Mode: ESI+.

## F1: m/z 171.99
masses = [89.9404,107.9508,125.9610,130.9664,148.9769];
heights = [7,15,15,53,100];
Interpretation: Reads as inorganic or metal-containing ion. Confidence 0.80. Observed at 0.4 min.

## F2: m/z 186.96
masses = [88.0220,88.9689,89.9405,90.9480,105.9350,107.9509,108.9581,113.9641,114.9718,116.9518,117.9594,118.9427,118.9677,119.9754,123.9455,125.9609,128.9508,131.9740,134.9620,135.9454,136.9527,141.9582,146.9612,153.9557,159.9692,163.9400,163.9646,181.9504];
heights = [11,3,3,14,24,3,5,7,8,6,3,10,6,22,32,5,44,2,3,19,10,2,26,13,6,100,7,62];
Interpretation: Reads as inorganic or metal-containing ion. Confidence 0.80. Observed at 0.4 min.

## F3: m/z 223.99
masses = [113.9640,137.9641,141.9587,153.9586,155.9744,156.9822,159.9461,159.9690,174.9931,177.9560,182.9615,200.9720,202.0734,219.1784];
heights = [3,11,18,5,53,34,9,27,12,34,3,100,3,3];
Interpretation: Reads as inorganic or metal-containing ion. Confidence 0.80. Observed at 0.4 min.

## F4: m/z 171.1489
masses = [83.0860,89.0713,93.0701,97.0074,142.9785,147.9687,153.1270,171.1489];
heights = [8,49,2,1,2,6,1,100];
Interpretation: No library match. Formula: undetermined. Low-mass fragments fit 89.0713 C3H9N2O+, 83.0860 C6H11+. Observed at 0.4 min.

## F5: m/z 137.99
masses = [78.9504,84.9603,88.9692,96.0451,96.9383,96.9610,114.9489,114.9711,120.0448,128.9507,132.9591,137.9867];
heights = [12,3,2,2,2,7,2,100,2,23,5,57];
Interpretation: Reads as inorganic or metal-containing ion. Confidence 0.80. Observed at 0.4 min.

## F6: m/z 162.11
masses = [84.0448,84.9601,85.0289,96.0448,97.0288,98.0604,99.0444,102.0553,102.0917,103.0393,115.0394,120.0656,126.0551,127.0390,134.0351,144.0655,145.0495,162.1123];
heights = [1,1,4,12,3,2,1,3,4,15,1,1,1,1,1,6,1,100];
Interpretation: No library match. Formula: undetermined. Low-mass fragments fit 102.0553 C4H8NO2+. Observed at 0.5 min.

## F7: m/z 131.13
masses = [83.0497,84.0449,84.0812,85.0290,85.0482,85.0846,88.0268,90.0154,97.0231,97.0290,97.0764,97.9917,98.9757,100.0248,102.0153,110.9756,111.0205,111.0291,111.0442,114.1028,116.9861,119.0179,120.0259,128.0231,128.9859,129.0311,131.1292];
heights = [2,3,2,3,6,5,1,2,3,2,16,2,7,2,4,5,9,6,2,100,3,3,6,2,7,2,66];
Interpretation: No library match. Formula: undetermined. Low-mass fragments fit 114.1028 C5H12N3+. Observed at 0.5 min.

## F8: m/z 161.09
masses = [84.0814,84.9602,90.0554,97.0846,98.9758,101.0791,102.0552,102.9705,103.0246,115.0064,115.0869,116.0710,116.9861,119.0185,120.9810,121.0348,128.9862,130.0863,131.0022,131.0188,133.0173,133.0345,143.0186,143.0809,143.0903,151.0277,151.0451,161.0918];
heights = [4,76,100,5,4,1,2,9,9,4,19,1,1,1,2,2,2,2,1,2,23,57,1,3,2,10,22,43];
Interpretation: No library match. Formula: undetermined. Observed at 0.5 min.

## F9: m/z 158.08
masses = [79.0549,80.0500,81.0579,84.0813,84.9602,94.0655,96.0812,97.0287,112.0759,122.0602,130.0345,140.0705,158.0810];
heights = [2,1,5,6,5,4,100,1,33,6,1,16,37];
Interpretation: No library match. Formula: undetermined. Low-mass fragments fit 140.0705 C7H10NO2+, 112.0759 C6H10NO+, 96.0812 C6H10N+, 84.0813 C5H10N+. Observed at 0.5 min.

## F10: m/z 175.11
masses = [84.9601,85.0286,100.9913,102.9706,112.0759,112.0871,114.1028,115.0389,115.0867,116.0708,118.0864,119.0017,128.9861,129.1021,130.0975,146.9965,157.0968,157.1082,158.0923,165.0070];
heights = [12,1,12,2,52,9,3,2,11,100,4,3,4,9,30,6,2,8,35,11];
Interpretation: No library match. Formula: undetermined. Low-mass fragments fit 112.0871 C5H10N3+. Observed at 0.5 min.

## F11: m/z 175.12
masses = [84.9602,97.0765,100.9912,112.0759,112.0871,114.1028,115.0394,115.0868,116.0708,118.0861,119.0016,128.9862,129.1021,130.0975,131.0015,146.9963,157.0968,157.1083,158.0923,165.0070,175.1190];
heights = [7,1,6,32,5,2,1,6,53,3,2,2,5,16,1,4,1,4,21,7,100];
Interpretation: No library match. Formula: undetermined. Low-mass fragments fit 158.0923 C6H12N3O2+, 157.1083 C6H13N4O+, 130.0975 C5H12N3O+, 129.1021 C6H13N2O+, 118.0861 C5H12NO2+, 116.0708 C5H10NO2+, 115.0868 C5H11N2O+, 112.0871 C5H10N3+. Observed at 0.6 min.

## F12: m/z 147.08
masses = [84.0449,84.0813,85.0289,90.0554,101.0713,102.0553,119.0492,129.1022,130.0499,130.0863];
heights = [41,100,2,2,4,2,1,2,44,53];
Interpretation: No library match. Formula: undetermined. Low-mass fragments fit 84.0813 C5H10N+. Observed at 0.6 min.

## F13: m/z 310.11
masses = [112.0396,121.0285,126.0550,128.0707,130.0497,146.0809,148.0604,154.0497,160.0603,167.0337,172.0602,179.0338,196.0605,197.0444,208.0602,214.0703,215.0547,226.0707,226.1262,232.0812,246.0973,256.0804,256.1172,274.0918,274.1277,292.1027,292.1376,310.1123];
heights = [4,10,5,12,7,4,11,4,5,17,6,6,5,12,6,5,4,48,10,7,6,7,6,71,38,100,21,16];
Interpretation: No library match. Formula: undetermined. Low-mass fragments fit 130.0497 C5H8NO3+, 128.0707 C6H10NO2+, 126.0550 C6H8NO2+. Observed at 0.6 min.

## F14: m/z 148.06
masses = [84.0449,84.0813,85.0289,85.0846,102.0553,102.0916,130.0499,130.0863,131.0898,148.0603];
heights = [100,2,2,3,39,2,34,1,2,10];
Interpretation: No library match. Formula: undetermined. Low-mass fragments fit 130.0499 C5H8NO3+, 102.0553 C4H8NO2+, 84.0449 C4H6NO+. Observed at 0.6 min.

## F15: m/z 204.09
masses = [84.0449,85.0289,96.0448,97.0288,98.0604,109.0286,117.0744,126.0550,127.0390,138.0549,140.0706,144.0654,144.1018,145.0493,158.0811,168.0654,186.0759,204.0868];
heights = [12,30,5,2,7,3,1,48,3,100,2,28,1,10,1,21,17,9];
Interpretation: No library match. Formula: undetermined. Low-mass fragments fit 138.0549 C7H8NO2+, 98.0604 C5H8NO+, 84.0449 C4H6NO+. Observed at 0.6 min.

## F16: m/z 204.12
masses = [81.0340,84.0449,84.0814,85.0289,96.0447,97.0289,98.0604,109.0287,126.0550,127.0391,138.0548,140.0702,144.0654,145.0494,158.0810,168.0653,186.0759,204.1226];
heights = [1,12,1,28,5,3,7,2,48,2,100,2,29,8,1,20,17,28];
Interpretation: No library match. Formula: undetermined. Low-mass fragments fit 144.0654 C6H10NO3+. Observed at 0.6 min.

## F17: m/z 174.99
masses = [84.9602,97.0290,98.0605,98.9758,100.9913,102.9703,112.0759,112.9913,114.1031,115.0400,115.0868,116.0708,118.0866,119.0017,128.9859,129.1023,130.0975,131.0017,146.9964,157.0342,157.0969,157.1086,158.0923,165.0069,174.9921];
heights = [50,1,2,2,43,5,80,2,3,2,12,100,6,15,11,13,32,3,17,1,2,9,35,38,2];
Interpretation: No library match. Formula: undetermined. Observed at 0.6 min.

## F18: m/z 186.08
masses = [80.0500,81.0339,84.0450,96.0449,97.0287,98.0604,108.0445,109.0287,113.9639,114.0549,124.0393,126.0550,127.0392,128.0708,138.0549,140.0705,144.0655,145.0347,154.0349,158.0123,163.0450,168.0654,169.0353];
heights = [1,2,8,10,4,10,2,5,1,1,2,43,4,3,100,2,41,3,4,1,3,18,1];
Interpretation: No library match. Formula: undetermined. Observed at 0.6 min.

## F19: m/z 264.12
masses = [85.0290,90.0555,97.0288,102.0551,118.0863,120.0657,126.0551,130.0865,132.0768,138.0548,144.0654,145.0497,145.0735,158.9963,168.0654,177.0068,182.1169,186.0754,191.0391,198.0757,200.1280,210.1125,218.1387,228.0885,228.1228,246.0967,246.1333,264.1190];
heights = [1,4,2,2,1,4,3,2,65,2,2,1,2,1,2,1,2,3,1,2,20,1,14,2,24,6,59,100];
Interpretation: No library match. Formula: undetermined. Low-mass fragments fit 120.0657 C4H10NO3+, 90.0555 C3H8NO2+. Observed at 0.6 min.

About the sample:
Organism or sample type: Homo sapiens
MS platform: Q Exactive
This injection: method: Q Exactive; material: feces
Data set: AMG SeedGrant
Keywords: fecal, American gut, uk gut
Accession: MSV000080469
